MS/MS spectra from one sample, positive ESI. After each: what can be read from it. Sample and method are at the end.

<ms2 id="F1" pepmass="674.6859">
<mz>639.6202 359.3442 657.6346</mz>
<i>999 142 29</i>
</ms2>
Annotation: Likely inorganic or metal-containing ion. (p = 0.80). Retention 9.3 min.

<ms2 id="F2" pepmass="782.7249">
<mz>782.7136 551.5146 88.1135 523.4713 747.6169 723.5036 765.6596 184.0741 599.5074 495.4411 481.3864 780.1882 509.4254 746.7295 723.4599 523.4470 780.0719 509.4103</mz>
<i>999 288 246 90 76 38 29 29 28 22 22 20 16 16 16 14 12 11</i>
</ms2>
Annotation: Ion formula probably C48H96NO6+. This scan alone may not settle the call. Retention 9.5 min.

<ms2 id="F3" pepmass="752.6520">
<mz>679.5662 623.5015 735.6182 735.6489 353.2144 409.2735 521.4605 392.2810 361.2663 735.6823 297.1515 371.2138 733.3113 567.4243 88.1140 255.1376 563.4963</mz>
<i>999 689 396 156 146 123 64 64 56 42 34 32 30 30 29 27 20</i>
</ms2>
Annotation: Formula candidates: C49H86NO4+ 0.40. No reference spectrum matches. Retention 9.5 min.

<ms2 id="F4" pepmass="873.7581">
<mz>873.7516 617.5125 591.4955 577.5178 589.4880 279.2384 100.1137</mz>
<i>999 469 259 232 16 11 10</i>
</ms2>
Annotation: Ion formula probably C55H101O7+. Retention 9.6 min.
Peak formulas, by exact mass: m/z 873.7516 precursor; m/z 617.5125 C39H69O5+; m/z 591.4955 C37H67O5+; m/z 577.5178 C37H69O4+

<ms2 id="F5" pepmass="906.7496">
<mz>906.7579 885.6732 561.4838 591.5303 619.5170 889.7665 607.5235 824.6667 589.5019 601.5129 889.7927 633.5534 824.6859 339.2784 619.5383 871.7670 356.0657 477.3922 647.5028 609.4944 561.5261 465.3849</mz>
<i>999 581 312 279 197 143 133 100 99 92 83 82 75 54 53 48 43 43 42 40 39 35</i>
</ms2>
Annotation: Ion formula probably C58H100NO6+. Retention 10.0 min.

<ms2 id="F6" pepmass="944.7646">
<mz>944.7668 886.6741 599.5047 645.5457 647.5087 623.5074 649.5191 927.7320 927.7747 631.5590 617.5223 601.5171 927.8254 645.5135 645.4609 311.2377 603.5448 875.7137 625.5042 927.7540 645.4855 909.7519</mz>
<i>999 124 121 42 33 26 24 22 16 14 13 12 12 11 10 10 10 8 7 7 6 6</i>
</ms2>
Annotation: Composition C61H102NO6+; not identified further. (p = 1.00). Retention 10.0 min.
Peak formulas, by exact mass: m/z 944.7668 precursor; m/z 875.7137 C57H95O6+; m/z 649.5191 C43H69O4+; m/z 647.5087 C39H69NO6+•; m/z 645.5457 C41H73O5+; m/z 645.4855 C43H65O4+; m/z 623.5074 C44H65NO+•; m/z 601.5171 C39H69O4+; m/z 599.5047 C39H67O4+; m/z 311.2377 C22H31O+

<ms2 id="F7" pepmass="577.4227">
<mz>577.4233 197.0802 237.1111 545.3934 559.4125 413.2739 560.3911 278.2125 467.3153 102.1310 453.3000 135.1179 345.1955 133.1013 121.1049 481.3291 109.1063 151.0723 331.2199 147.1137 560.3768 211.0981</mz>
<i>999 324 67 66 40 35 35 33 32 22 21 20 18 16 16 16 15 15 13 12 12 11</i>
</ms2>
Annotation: Neutral losses: H2O to 559.4125. Fragments with one fitting formula: 133.1013 C10H13+. No formula scored well. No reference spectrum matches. Retention 10.0 min.

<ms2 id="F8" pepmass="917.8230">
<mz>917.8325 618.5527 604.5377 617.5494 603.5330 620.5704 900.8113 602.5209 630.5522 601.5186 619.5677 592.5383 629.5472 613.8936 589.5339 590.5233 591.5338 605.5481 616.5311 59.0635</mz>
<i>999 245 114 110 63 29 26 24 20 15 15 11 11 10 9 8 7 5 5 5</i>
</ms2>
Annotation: Ion formula probably C57H109N2O6+. Another ion of the same compound would help confirm this. (p = 0.83). Retention 10.7 min.
Peak formulas, by exact mass: m/z 917.8325 precursor; m/z 619.5677 C40H75O4+; m/z 601.5186 C39H69O4+

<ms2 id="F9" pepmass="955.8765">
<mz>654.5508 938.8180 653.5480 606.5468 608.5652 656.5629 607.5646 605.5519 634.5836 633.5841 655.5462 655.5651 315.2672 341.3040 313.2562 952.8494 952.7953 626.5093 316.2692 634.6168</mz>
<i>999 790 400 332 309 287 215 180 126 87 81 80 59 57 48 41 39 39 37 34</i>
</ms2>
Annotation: Ion formula probably C61H115N2O5+. Another ion of the same compound would help confirm this. Retention 10.8 min.

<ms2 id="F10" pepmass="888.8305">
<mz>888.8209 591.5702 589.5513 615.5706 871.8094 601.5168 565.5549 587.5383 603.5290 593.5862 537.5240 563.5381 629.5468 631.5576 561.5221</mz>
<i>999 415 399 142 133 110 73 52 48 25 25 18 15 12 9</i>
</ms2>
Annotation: No formula scored well. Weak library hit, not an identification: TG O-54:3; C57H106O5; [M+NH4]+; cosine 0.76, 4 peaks. Retention 11.1 min.

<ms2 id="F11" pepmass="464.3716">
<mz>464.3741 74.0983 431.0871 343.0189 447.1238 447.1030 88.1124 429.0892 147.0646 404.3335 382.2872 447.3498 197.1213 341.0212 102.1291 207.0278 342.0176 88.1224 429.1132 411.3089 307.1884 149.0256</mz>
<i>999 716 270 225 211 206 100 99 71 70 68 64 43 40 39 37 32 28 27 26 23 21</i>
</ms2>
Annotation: Ion formula probably C28H50NO4+. This scan alone may not settle the call. Retention 11.4 min.

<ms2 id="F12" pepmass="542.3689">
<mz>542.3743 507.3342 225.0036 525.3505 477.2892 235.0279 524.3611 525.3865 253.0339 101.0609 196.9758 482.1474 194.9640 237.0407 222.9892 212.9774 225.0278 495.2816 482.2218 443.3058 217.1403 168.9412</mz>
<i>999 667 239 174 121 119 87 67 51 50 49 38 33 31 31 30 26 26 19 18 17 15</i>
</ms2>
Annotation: Neutral losses: H2O to 524.3611, H2O + NH3 to 507.3342. No formula scored well. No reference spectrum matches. Retention 11.6 min.

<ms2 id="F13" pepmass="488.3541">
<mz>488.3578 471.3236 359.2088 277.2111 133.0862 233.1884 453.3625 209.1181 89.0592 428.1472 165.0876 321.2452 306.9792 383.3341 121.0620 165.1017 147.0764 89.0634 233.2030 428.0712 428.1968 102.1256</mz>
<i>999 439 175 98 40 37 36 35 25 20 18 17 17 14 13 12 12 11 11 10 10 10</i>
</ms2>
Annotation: Fragments with one fitting formula: 133.0862 C6H13O3+, 89.0592 C4H9O2+. No formula scored well. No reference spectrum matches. Retention 11.7 min.

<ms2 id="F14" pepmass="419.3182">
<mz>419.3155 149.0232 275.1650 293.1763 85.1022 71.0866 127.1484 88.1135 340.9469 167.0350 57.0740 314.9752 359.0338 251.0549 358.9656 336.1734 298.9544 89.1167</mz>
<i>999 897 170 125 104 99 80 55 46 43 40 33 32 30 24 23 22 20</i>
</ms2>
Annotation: Fragments with one fitting formula: 127.1484 C9H19+. Formula candidates: C23H47O4S+ 0.11. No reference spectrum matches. Retention 13.0 min.

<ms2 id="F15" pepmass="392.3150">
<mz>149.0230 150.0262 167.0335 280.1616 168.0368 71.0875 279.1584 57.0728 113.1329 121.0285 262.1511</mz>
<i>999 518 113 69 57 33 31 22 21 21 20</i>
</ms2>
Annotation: Ion formula probably C24H42NO3+. This spectrum alone may not be enough to confirm it. (p = 0.81). Retention 14.1 min.
Peak formulas, by exact mass: m/z 149.0230 C8H5O3+

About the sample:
Species: Homo sapiens
Study design: Obese subfertile women underwent a very low energy diet with liquid meal replacement or standard dietary counseling and education. Plasma was profiled before and after the intervention to assess metabolic effects of weight reduction.
Material: plasma
Dataset: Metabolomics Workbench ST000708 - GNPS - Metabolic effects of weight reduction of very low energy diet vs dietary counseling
